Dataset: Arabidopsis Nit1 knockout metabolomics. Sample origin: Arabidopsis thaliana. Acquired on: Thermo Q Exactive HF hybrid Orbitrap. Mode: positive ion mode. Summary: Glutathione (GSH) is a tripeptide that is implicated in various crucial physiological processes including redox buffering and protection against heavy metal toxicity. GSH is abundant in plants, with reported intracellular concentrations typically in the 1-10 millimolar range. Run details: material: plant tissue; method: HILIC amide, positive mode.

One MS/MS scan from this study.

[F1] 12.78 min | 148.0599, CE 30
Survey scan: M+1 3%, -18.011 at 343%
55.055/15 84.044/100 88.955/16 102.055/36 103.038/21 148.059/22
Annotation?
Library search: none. No formula scored well. Losses from the precursor: CH3NO to 103.038, CH2O2 to 102.055, CH2O2 + H2O to 84.044. By mass alone: 102.055 C4H8NO2+, 84.044 C4H6NO+. Commonly read as 84.044 (glutamate or glutamine fragment), though other structures fit.
